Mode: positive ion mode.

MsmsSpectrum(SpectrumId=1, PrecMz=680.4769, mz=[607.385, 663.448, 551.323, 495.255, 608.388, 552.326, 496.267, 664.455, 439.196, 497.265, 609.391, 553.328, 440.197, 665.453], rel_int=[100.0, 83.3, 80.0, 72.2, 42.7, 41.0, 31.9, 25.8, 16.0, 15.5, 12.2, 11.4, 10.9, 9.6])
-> Ion formula probably C42H67NO4P+. This scan alone may not settle the call. Eluted at 404 s.

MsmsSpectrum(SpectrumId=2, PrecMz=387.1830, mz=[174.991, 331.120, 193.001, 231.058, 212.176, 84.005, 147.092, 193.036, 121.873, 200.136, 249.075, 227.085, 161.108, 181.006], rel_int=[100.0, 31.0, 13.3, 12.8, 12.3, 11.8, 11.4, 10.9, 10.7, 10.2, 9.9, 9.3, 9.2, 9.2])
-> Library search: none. No confident formula. Mass differences fit C4H8 to 331.120. Fragments with one fitting formula: 147.092 C9H11N2+. Eluted at 293 s.

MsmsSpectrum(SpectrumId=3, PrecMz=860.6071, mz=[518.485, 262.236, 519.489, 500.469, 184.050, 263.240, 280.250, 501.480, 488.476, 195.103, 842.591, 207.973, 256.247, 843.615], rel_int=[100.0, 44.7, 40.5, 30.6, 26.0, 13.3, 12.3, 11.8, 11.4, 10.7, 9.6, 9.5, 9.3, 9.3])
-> Ion formula probably C46H86NO13+. This scan alone may not settle the call. Eluted at 444 s.

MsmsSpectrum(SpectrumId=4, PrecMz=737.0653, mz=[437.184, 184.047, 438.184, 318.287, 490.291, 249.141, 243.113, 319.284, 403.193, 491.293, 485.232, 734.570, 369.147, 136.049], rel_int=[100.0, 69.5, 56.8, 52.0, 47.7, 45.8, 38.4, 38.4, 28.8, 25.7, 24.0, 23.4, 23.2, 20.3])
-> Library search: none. No confident formula. Eluted at 298 s.

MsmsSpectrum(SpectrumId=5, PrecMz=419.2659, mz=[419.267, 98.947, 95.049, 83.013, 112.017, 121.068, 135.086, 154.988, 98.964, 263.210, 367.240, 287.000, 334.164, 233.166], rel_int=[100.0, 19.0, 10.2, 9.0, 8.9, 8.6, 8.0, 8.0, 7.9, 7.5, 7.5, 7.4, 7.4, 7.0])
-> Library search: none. No confident formula. Fragments with one fitting formula: 83.013 C4H3O2+. Eluted at 359 s.

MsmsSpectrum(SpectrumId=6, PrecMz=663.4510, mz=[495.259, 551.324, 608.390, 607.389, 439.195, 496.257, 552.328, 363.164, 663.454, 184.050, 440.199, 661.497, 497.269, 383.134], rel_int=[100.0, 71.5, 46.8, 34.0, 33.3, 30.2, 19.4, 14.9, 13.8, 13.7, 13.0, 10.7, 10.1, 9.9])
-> Likely formula C42H63O4P ([M+H]+, ion C42H64O4P+). Much of the strong signal is not assigned to this ion. Eluted at 427 s.

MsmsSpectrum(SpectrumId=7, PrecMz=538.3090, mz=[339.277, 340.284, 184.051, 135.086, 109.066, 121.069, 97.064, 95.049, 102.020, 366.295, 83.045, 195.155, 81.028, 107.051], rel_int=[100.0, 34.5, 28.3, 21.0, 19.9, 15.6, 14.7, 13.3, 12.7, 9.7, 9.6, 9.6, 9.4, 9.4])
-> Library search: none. No confident formula. Eluted at 325 s.

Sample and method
Species: Homo sapiens
Instrument: maXis
Preparation in this study: Sputum thawed, extracted with ethyl acetate/methanol or ethanol, diluted in methanol with ampicillin standard; UPLC Kinetex C18 column, 0.1% formic acid water/acetonitrile gradient, Bruker maXis impact qTOF.
Study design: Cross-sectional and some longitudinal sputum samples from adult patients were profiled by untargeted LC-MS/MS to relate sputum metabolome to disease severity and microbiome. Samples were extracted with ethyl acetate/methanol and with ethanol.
Material: sputum
Method: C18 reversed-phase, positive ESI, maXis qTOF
Dataset: Cross Sectional CF Sputum Samples
Repository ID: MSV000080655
